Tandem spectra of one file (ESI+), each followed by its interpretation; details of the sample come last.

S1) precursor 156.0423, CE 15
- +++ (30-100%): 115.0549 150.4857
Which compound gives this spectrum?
Best ion formula, uncertain: C5H11KNO2+. Another ion of the same compound would help confirm this. Much of the strong signal is not assigned to this ion. Observed at 7.5 min.

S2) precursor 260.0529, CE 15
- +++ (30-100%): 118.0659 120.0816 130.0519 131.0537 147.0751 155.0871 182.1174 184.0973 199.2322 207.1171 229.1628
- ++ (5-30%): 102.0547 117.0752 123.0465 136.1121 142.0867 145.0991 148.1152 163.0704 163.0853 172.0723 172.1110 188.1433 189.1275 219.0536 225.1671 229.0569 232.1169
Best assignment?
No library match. No formula scored well. Small ions: 120.0816 C8H10N+, 118.0659 C8H8N+, 102.0547 C4H8NO2+. Often a marker: 120.0816 (phenylalanine immonium); isomers are possible. Observed at 7.0 min.

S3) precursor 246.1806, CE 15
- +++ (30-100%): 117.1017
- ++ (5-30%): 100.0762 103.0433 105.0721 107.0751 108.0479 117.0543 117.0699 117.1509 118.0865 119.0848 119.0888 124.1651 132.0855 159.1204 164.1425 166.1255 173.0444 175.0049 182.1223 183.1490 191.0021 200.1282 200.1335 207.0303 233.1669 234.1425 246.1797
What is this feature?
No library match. Candidate ion formulas, none certain: C11H24N3O3+ (47% of fragment height). Small ions: 118.0865 C5H12NO2+, 117.1017 C5H13N2O+, 117.0543 C5H9O3+, 100.0762 C5H10NO+. Observed at 7.1 min.

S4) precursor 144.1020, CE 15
- +++ (30-100%): 144.1021 [C7H14NO2+ precursor]
- + (0-5%): 102.0548 [C4H8NO2+ loss of C3H6] 115.0536 128.0709 [C6H10NO2+ loss of CH4]
What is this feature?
Best ion formula, uncertain: C7H14NO2+. Observed at 7.2 min.

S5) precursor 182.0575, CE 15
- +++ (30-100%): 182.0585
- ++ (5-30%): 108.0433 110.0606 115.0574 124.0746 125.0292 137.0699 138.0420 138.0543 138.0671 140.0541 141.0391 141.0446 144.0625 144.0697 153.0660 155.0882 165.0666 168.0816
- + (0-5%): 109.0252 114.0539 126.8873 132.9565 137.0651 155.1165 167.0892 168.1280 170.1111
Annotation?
Best ion formula, uncertain: C7H13KNO2+. Another ion of the same compound would help confirm this. Much of the strong signal is not assigned to this ion. Observed at 7.1 min.

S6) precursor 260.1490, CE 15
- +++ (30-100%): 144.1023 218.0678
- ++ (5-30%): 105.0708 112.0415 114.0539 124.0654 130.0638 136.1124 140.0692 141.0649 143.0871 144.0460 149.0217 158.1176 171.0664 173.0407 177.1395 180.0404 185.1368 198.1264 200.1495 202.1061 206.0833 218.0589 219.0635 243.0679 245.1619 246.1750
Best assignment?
Best ion formula, uncertain: C12H22NO5+. A better scan would help confirm this. Observed at 7.5 min.

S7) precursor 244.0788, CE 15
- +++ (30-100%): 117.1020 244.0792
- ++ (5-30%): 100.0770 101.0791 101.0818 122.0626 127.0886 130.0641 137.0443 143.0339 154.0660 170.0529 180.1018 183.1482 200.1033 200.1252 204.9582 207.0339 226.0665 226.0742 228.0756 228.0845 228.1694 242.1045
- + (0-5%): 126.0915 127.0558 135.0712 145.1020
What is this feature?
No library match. No formula scored well. Small ions: 154.0660 C11H8N+. Observed at 7.0 min.

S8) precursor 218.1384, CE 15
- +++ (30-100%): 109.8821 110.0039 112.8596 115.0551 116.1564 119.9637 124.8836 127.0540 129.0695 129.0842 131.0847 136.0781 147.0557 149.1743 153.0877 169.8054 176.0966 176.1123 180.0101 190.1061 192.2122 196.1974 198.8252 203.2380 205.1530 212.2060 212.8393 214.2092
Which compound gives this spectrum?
Best ion formula, uncertain: C10H20NO4+. A better scan would help confirm this. Much of the strong signal is not assigned to this ion. Observed at 7.4 min.

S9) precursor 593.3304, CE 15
- +++ (30-100%): 343.1638 [C19H23N2O4+] 344.1717 [C19H24N2O4+•] 593.3309 [C33H45N4O6+ precursor]
- ++ (5-30%): 285.1585 [C17H21N2O2+] 345.1749 468.2476 [C26H34N3O5+ loss of C7H11NO] 469.2525
- + (0-5%): 136.0747 164.0706 211.1246 212.1307 225.1379 271.1447 346.1794 470.2622
Identity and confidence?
Ion C33H45N4O6+, likely [M+H]+ of C33H44N4O6; structure open. Class: Tetrapyrroles and derivatives. Observed at 7.2 min.
Ranked candidates for C33H44N4O6 [M+H]+: 16% CCC1=C(C)C(Cc2[nH]c(C=C3N=C(CC4NC(=O)C(C)C4CC)C(C)=C3CCC(=O)O)c(CCC(=O)O)c2C)NC1=O (in silico); 84% not listed

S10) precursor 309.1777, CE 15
- +++ (30-100%): 166.0838 [C7H13NNaO2+ loss of C7H13NO2]
- ++ (5-30%): 167.0873
Annotation?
Best ion formula, uncertain: C14H26N2NaO4+. Another ion of the same compound would help confirm this. Observed at 7.2 min.

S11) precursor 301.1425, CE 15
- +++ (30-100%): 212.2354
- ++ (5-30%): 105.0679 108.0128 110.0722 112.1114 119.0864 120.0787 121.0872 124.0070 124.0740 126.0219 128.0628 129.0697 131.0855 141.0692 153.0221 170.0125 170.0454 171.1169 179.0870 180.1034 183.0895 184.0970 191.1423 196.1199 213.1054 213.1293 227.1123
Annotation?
Best ion formula, uncertain: C18H21O4+. Much of the strong signal is not assigned to this ion. Observed at 7.0 min.

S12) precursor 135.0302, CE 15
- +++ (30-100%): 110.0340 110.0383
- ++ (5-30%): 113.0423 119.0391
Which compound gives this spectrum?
Best ion formula, uncertain: C5H3N4O+. Another ion of the same compound would help confirm this. Much of the strong signal is not assigned to this ion. Observed at 7.4 min.

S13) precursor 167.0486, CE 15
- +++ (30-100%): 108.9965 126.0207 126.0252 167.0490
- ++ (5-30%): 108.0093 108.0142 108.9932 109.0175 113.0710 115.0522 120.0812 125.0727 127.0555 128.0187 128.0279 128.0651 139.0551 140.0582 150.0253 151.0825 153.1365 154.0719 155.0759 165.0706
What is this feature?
Best ion formula, uncertain: C4H11N2O3S+. The call may need more than this one scan. Observed at 7.5 min.

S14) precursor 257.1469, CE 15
- +++ (30-100%): 140.0682 [C5H11NNaO2+ loss of C5H11NO2]
- ++ (5-30%): 141.0718
Identity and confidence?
Best ion formula, uncertain: C10H22N2NaO4+. Observed at 7.3 min.

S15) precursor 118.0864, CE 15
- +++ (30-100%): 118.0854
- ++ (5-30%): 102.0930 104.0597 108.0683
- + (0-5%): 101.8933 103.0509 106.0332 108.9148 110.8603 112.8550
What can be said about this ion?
Best ion formula, uncertain: C5H12NO2+. A better scan would help confirm this. Observed at 7.5 min.

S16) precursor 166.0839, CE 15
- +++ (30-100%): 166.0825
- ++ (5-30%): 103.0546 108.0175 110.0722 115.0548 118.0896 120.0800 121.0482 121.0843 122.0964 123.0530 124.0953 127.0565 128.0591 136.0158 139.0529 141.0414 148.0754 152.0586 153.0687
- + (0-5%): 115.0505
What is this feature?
Best ion formula, uncertain: C7H13NNaO2+. Another ion of the same compound would help confirm this. Observed at 7.2 min.

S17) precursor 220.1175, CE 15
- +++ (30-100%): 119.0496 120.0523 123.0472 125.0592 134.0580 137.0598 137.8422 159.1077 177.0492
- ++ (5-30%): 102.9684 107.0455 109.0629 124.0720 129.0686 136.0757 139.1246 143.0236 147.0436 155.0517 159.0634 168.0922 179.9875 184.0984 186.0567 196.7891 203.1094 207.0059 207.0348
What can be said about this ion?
Best ion formula, uncertain: C9H18NO5+. Much of the strong signal is not assigned to this ion. Observed at 7.3 min.

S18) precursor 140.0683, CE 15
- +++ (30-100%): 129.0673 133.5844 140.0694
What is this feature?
Best ion formula, uncertain: C5H11NNaO2+. Another ion of the same compound would help confirm this. Much of the strong signal is not assigned to this ion. Observed at 7.5 min.

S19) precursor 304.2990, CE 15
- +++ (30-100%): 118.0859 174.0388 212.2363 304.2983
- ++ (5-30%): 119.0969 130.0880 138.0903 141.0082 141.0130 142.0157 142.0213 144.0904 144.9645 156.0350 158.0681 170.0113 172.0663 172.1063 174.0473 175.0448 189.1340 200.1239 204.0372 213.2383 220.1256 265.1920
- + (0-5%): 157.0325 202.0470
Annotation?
[M]+ of C21H38N; a weak lead is Benzododecinium, CCCCCCCCCCCC[N+](C)(C)Cc1ccccc1 or something close to it. Much of the strong signal is not assigned to this ion. Observed at 7.4 min.

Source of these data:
Instrument: Waters SYNAPT G2-S
